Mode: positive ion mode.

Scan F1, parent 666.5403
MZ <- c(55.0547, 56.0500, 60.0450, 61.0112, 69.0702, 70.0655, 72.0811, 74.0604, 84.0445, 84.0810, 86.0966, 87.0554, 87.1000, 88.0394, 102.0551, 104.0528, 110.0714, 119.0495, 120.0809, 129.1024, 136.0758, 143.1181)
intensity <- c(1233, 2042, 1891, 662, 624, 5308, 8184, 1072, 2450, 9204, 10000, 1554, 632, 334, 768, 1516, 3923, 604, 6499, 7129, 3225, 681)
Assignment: By mass alone: 143.1181 C7H15N2O+, 136.0758 C8H10NO+, 129.1024 C6H13N2O+, 120.0809 C8H10N+, 110.0714 C5H8N3+, 102.0551 C4H8NO2+, 87.0554 C3H7N2O+, 86.0966 C5H12N+, 84.0810 C5H10N+, 84.0445 C4H6NO+, 74.0604 C3H8NO+, 72.0811 C4H10N+, 70.0655 C4H8N+, 69.0702 C5H9+, 60.0450 C2H6NO+, 56.0500 C3H6N+, 55.0547 C4H7+. Tentative formulas, best first: C38H72N3O6+ (92% of fragment height). Eluted at 4.4 min.

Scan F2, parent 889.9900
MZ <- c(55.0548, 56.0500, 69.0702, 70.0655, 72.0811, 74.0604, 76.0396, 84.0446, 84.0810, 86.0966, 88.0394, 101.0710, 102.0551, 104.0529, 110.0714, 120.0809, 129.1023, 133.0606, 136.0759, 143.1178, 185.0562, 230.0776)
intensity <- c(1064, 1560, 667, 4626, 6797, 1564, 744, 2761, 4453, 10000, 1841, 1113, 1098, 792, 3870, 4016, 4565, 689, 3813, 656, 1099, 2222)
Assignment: By mass alone: 143.1178 C7H15N2O+, 136.0759 C8H10NO+, 129.1023 C6H13N2O+, 120.0809 C8H10N+, 110.0714 C5H8N3+, 102.0551 C4H8NO2+, 101.0710 C4H9N2O+, 88.0394 C3H6NO2+, 86.0966 C5H12N+, 84.0810 C5H10N+, 84.0446 C4H6NO+, 76.0396 C2H6NO2+, 74.0604 C3H8NO+, 72.0811 C4H10N+, 70.0655 C4H8N+, 69.0702 C5H9+, 56.0500 C3H6N+, 55.0548 C4H7+. Eluted at 4.5 min.

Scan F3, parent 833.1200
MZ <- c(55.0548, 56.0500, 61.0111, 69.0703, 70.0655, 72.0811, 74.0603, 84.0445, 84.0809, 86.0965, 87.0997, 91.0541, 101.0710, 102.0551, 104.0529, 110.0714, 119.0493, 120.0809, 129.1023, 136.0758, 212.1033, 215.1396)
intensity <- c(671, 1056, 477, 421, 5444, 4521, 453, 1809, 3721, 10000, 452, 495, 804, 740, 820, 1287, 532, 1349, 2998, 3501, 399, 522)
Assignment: By mass alone: 136.0758 C8H10NO+, 129.1023 C6H13N2O+, 120.0809 C8H10N+, 110.0714 C5H8N3+, 102.0551 C4H8NO2+, 101.0710 C4H9N2O+, 86.0965 C5H12N+, 84.0809 C5H10N+, 84.0445 C4H6NO+, 72.0811 C4H10N+, 70.0655 C4H8N+, 56.0500 C3H6N+, 55.0548 C4H7+. Eluted at 4.5 min.

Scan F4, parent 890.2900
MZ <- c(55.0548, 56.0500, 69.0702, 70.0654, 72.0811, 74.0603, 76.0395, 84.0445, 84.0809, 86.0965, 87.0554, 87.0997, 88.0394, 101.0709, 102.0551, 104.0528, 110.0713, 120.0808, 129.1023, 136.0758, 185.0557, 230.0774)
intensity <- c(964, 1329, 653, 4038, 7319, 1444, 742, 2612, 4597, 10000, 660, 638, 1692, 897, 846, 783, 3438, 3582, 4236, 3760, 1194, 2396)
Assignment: By mass alone: 136.0758 C8H10NO+, 129.1023 C6H13N2O+, 120.0808 C8H10N+, 110.0713 C5H8N3+, 102.0551 C4H8NO2+, 101.0709 C4H9N2O+, 88.0394 C3H6NO2+, 87.0554 C3H7N2O+, 86.0965 C5H12N+, 84.0809 C5H10N+, 84.0445 C4H6NO+, 76.0395 C2H6NO2+, 74.0603 C3H8NO+, 72.0811 C4H10N+, 70.0654 C4H8N+, 69.0702 C5H9+, 56.0500 C3H6N+, 55.0548 C4H7+. Eluted at 4.5 min.

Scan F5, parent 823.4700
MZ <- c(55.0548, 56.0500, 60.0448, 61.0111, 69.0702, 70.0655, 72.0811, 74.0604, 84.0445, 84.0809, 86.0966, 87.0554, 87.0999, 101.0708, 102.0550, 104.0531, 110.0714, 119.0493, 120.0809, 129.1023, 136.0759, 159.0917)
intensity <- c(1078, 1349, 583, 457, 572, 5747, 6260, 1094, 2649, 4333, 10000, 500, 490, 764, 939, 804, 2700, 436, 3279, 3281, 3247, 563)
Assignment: By mass alone: 159.0917 C10H11N2+, 136.0759 C8H10NO+, 129.1023 C6H13N2O+, 120.0809 C8H10N+, 110.0714 C5H8N3+, 102.0550 C4H8NO2+, 101.0708 C4H9N2O+, 87.0554 C3H7N2O+, 86.0966 C5H12N+, 84.0809 C5H10N+, 84.0445 C4H6NO+, 74.0604 C3H8NO+, 72.0811 C4H10N+, 70.0655 C4H8N+, 69.0702 C5H9+, 60.0448 C2H6NO+, 56.0500 C3H6N+, 55.0548 C4H7+. Eluted at 4.5 min.

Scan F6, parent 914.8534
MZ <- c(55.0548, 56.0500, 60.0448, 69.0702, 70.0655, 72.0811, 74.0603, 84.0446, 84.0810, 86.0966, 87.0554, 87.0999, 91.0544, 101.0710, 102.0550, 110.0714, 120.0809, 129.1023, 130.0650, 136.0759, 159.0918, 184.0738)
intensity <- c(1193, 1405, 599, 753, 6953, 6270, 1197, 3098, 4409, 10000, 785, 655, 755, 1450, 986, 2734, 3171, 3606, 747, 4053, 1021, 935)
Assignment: By mass alone: 159.0918 C10H11N2+, 136.0759 C8H10NO+, 130.0650 C9H8N+, 129.1023 C6H13N2O+, 120.0809 C8H10N+, 110.0714 C5H8N3+, 102.0550 C4H8NO2+, 101.0710 C4H9N2O+, 91.0544 C7H7+, 87.0554 C3H7N2O+, 86.0966 C5H12N+, 84.0810 C5H10N+, 84.0446 C4H6NO+, 74.0603 C3H8NO+, 72.0811 C4H10N+, 70.0655 C4H8N+, 69.0702 C5H9+, 60.0448 C2H6NO+, 56.0500 C3H6N+, 55.0548 C4H7+. Eluted at 4.6 min.

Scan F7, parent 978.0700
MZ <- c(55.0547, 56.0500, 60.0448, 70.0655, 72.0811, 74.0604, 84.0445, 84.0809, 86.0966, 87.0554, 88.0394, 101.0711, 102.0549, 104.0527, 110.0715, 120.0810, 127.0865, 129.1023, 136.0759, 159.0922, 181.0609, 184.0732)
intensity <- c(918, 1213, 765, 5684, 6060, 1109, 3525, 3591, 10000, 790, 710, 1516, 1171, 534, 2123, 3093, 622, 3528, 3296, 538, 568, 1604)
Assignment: By mass alone: 159.0922 C10H11N2+, 136.0759 C8H10NO+, 129.1023 C6H13N2O+, 120.0810 C8H10N+, 110.0715 C5H8N3+, 102.0549 C4H8NO2+, 101.0711 C4H9N2O+, 88.0394 C3H6NO2+, 87.0554 C3H7N2O+, 86.0966 C5H12N+, 84.0809 C5H10N+, 84.0445 C4H6NO+, 74.0604 C3H8NO+, 72.0811 C4H10N+, 70.0655 C4H8N+, 60.0448 C2H6NO+, 56.0500 C3H6N+, 55.0547 C4H7+. Eluted at 4.6 min.

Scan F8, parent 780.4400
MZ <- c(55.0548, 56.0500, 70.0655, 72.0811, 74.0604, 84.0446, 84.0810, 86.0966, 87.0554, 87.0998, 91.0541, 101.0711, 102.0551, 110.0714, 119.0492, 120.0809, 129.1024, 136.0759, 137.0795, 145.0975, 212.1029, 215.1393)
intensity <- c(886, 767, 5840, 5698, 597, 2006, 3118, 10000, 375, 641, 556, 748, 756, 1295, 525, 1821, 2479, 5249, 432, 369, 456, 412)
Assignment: By mass alone: 136.0759 C8H10NO+, 129.1024 C6H13N2O+, 120.0809 C8H10N+, 110.0714 C5H8N3+, 102.0551 C4H8NO2+, 101.0711 C4H9N2O+, 91.0541 C7H7+, 86.0966 C5H12N+, 84.0810 C5H10N+, 84.0446 C4H6NO+, 74.0604 C3H8NO+, 72.0811 C4H10N+, 70.0655 C4H8N+, 56.0500 C3H6N+, 55.0548 C4H7+. Eluted at 4.7 min.

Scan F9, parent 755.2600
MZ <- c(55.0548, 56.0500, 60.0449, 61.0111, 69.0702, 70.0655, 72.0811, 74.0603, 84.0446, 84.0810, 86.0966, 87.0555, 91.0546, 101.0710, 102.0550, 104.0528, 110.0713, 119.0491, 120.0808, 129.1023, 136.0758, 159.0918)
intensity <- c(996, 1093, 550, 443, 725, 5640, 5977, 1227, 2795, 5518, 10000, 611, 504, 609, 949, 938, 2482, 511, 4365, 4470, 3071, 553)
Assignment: By mass alone: 159.0918 C10H11N2+, 136.0758 C8H10NO+, 129.1023 C6H13N2O+, 120.0808 C8H10N+, 110.0713 C5H8N3+, 102.0550 C4H8NO2+, 101.0710 C4H9N2O+, 91.0546 C7H7+, 87.0555 C3H7N2O+, 86.0966 C5H12N+, 84.0810 C5H10N+, 84.0446 C4H6NO+, 74.0603 C3H8NO+, 72.0811 C4H10N+, 70.0655 C4H8N+, 69.0702 C5H9+, 60.0449 C2H6NO+, 56.0500 C3H6N+, 55.0548 C4H7+. Eluted at 4.7 min.

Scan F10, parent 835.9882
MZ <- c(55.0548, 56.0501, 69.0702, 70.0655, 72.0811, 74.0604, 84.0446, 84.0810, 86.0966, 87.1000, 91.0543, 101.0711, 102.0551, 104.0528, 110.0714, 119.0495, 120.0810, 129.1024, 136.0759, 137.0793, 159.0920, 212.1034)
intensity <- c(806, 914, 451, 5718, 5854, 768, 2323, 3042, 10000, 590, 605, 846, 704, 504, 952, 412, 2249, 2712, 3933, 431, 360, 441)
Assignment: By mass alone: 136.0759 C8H10NO+, 129.1024 C6H13N2O+, 120.0810 C8H10N+, 110.0714 C5H8N3+, 102.0551 C4H8NO2+, 101.0711 C4H9N2O+, 91.0543 C7H7+, 86.0966 C5H12N+, 84.0810 C5H10N+, 84.0446 C4H6NO+, 74.0604 C3H8NO+, 72.0811 C4H10N+, 70.0655 C4H8N+, 56.0501 C3H6N+, 55.0548 C4H7+. Eluted at 4.7 min.

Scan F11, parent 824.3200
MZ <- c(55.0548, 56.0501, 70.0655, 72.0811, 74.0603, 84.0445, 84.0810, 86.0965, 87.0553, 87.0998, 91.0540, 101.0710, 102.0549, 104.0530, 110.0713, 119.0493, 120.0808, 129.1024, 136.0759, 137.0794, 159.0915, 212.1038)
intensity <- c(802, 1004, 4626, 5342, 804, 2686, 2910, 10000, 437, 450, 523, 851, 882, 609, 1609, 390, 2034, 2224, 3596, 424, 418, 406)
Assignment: By mass alone: 136.0759 C8H10NO+, 129.1024 C6H13N2O+, 120.0808 C8H10N+, 110.0713 C5H8N3+, 102.0549 C4H8NO2+, 101.0710 C4H9N2O+, 91.0540 C7H7+, 86.0965 C5H12N+, 84.0810 C5H10N+, 84.0445 C4H6NO+, 74.0603 C3H8NO+, 72.0811 C4H10N+, 70.0655 C4H8N+, 56.0501 C3H6N+, 55.0548 C4H7+. Eluted at 4.8 min.

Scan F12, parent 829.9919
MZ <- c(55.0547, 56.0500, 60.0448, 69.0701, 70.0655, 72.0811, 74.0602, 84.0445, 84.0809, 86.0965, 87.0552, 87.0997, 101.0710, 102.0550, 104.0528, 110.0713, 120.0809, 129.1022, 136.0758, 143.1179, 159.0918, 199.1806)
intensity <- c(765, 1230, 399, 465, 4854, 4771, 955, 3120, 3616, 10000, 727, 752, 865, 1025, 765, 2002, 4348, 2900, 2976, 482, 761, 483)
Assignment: By mass alone: 159.0918 C10H11N2+, 136.0758 C8H10NO+, 129.1022 C6H13N2O+, 120.0809 C8H10N+, 110.0713 C5H8N3+, 102.0550 C4H8NO2+, 101.0710 C4H9N2O+, 87.0552 C3H7N2O+, 86.0965 C5H12N+, 84.0809 C5H10N+, 84.0445 C4H6NO+, 74.0602 C3H8NO+, 72.0811 C4H10N+, 70.0655 C4H8N+, 56.0500 C3H6N+, 55.0547 C4H7+. Eluted at 4.8 min.

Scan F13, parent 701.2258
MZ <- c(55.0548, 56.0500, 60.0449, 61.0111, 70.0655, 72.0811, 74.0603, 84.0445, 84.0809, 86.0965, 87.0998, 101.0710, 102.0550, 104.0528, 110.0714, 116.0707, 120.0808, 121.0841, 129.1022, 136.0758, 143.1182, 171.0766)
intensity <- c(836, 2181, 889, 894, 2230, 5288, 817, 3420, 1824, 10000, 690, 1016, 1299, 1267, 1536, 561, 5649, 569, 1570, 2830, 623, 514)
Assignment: By mass alone: 171.0766 C7H11N2O3+, 143.1182 C7H15N2O+, 136.0758 C8H10NO+, 129.1022 C6H13N2O+, 120.0808 C8H10N+, 116.0707 C5H10NO2+, 110.0714 C5H8N3+, 102.0550 C4H8NO2+, 101.0710 C4H9N2O+, 86.0965 C5H12N+, 84.0809 C5H10N+, 84.0445 C4H6NO+, 74.0603 C3H8NO+, 72.0811 C4H10N+, 70.0655 C4H8N+, 60.0449 C2H6NO+, 56.0500 C3H6N+, 55.0548 C4H7+. Eluted at 4.9 min.

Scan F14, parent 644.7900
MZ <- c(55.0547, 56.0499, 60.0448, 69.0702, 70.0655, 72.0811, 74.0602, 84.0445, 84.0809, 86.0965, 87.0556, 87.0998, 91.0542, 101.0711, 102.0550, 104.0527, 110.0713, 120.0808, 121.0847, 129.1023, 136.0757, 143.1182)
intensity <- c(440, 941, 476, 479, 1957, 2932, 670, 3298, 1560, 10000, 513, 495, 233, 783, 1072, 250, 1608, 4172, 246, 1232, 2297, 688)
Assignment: By mass alone: 143.1182 C7H15N2O+, 136.0757 C8H10NO+, 129.1023 C6H13N2O+, 120.0808 C8H10N+, 110.0713 C5H8N3+, 102.0550 C4H8NO2+, 101.0711 C4H9N2O+, 87.0556 C3H7N2O+, 86.0965 C5H12N+, 84.0809 C5H10N+, 84.0445 C4H6NO+, 74.0602 C3H8NO+, 72.0811 C4H10N+, 70.0655 C4H8N+, 56.0499 C3H6N+. Eluted at 5.0 min.

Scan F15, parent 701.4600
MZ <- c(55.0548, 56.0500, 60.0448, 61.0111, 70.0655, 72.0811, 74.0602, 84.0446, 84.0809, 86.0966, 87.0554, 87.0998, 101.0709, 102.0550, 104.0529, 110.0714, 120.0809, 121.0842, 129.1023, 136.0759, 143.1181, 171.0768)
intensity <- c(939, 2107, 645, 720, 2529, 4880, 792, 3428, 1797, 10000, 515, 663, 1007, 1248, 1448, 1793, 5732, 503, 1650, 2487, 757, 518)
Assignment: By mass alone: 171.0768 C7H11N2O3+, 143.1181 C7H15N2O+, 136.0759 C8H10NO+, 129.1023 C6H13N2O+, 120.0809 C8H10N+, 110.0714 C5H8N3+, 102.0550 C4H8NO2+, 101.0709 C4H9N2O+, 87.0554 C3H7N2O+, 86.0966 C5H12N+, 84.0809 C5H10N+, 84.0446 C4H6NO+, 74.0602 C3H8NO+, 72.0811 C4H10N+, 70.0655 C4H8N+, 60.0448 C2H6NO+, 56.0500 C3H6N+, 55.0548 C4H7+. Eluted at 5.1 min.

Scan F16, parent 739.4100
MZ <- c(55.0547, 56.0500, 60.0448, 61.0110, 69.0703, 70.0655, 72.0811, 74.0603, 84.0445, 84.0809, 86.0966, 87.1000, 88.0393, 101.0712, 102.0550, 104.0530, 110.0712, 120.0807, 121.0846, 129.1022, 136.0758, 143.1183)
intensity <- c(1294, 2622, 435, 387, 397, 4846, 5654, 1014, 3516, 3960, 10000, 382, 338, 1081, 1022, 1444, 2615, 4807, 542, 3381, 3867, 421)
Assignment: By mass alone: 136.0758 C8H10NO+, 129.1022 C6H13N2O+, 120.0807 C8H10N+, 110.0712 C5H8N3+, 102.0550 C4H8NO2+, 101.0712 C4H9N2O+, 86.0966 C5H12N+, 84.0809 C5H10N+, 84.0445 C4H6NO+, 74.0603 C3H8NO+, 72.0811 C4H10N+, 70.0655 C4H8N+, 56.0500 C3H6N+, 55.0547 C4H7+. Eluted at 5.2 min.

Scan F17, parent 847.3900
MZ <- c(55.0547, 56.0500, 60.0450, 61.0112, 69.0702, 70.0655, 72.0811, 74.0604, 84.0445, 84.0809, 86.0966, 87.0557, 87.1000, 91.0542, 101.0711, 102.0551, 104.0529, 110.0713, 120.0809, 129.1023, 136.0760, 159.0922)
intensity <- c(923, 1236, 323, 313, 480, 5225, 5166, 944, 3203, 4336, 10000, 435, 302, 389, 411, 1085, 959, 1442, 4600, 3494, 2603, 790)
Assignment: By mass alone: 159.0922 C10H11N2+, 136.0760 C8H10NO+, 129.1023 C6H13N2O+, 120.0809 C8H10N+, 110.0713 C5H8N3+, 102.0551 C4H8NO2+, 86.0966 C5H12N+, 84.0809 C5H10N+, 84.0445 C4H6NO+, 74.0604 C3H8NO+, 72.0811 C4H10N+, 70.0655 C4H8N+, 56.0500 C3H6N+, 55.0547 C4H7+. Eluted at 5.2 min.

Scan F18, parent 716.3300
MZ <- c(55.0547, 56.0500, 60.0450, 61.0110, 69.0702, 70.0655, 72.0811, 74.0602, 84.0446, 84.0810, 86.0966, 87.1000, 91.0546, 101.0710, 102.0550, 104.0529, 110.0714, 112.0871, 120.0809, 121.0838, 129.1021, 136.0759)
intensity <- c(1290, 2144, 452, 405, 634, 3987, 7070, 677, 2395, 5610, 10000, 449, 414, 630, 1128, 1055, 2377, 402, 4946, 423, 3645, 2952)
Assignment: By mass alone: 136.0759 C8H10NO+, 120.0809 C8H10N+, 110.0714 C5H8N3+, 102.0550 C4H8NO2+, 101.0710 C4H9N2O+, 86.0966 C5H12N+, 84.0810 C5H10N+, 84.0446 C4H6NO+, 74.0602 C3H8NO+, 72.0811 C4H10N+, 70.0655 C4H8N+, 69.0702 C5H9+, 56.0500 C3H6N+, 55.0547 C4H7+. Tentative formulas, best first: C39H50N5O4S2+ (95% of fragment height). Eluted at 5.2 min.

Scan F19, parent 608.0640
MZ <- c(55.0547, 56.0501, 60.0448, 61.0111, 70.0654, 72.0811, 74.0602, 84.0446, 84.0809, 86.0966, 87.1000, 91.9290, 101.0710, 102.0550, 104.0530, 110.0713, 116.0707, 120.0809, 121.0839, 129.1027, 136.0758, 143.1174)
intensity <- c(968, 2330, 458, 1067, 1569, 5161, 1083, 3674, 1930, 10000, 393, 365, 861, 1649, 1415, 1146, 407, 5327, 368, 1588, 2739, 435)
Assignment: By mass alone: 136.0758 C8H10NO+, 129.1027 C6H13N2O+, 120.0809 C8H10N+, 110.0713 C5H8N3+, 102.0550 C4H8NO2+, 101.0710 C4H9N2O+, 86.0966 C5H12N+, 84.0809 C5H10N+, 84.0446 C4H6NO+, 74.0602 C3H8NO+, 72.0811 C4H10N+, 70.0654 C4H8N+, 56.0501 C3H6N+, 55.0547 C4H7+. Eluted at 5.2 min.

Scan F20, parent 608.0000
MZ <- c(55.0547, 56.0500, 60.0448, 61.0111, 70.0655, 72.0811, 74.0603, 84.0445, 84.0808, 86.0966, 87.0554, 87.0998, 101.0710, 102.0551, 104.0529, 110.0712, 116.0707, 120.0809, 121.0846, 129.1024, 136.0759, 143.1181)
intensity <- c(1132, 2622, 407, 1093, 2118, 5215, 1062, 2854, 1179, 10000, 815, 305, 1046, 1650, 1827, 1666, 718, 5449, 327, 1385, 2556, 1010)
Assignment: By mass alone: 143.1181 C7H15N2O+, 136.0759 C8H10NO+, 129.1024 C6H13N2O+, 120.0809 C8H10N+, 116.0707 C5H10NO2+, 110.0712 C5H8N3+, 102.0551 C4H8NO2+, 101.0710 C4H9N2O+, 87.0554 C3H7N2O+, 86.0966 C5H12N+, 84.0808 C5H10N+, 84.0445 C4H6NO+, 74.0603 C3H8NO+, 72.0811 C4H10N+, 70.0655 C4H8N+, 56.0500 C3H6N+, 55.0547 C4H7+. Eluted at 5.2 min.

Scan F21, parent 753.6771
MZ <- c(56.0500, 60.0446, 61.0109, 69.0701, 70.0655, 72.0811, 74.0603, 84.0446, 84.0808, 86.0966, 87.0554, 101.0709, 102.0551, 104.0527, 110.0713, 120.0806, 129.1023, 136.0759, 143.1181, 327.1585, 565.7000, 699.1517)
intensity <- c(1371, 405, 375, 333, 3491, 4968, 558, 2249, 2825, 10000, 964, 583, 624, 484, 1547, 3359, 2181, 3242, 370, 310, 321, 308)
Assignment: By mass alone: 136.0759 C8H10NO+, 129.1023 C6H13N2O+, 120.0806 C8H10N+, 110.0713 C5H8N3+, 102.0551 C4H8NO2+, 101.0709 C4H9N2O+, 87.0554 C3H7N2O+, 86.0966 C5H12N+, 84.0808 C5H10N+, 84.0446 C4H6NO+, 74.0603 C3H8NO+, 72.0811 C4H10N+, 70.0655 C4H8N+, 56.0500 C3H6N+. Eluted at 5.3 min.

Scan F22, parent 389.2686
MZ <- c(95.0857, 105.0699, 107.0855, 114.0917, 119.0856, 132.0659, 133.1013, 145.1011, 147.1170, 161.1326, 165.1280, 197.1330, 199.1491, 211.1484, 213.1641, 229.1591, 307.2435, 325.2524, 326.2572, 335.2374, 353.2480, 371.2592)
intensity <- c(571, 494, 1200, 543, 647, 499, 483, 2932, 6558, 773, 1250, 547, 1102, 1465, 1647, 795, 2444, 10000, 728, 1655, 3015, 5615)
ann <- c("C7H11+", "C8H9+", "C8H11+", NA, "C9H11+", NA, "C10H13+", "C11H13+", "C11H15+", "C12H17+", "C11H17O+", "C15H17+", "C15H19+", "C16H19+", "C16H21+", "C16H21O+", "C23H31+ (CH6O4 lost)", "C23H33O+ (CH2O2 + H2O lost)", NA, "C24H31O+ (3 H2O lost)", "C24H33O2+ (2 H2O lost)", "C24H35O3+ (H2O lost)")
Assignment: [M+H]+ of C24H36O4; best candidate, uncertain: 3,12-Diketocholanic acid, CC(CCC(=O)O)C1CCC2C3CCC4CC(=O)CCC4(C)C3CC(=O)C12C. Class: Steroids and steroid derivatives. Estimated probability 0.51. Eluted at 5.4 min.
Chance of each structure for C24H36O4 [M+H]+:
  51% 3,12-Diketocholanic acid, CC(CCC(=O)O)C1CCC2C3CCC4CC(=O)CCC4(C)C3CC(=O)C12C
  4% 3,7-Diketocholanic acid, CC(CCC(=O)O)C1CCC2C3C(=O)CC4CC(=O)CCC4(C)C3CCC12C
  45% other

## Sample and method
Organism or sample type: Mus musculus
Mass spectrometer: Q Exactive
Sample metadata: material: caecum; extract: methanol-water (1:1); method: reverse phase C18, positive ESI, Q Exactive
Study: ABX 3D Mouse Plates 1-16
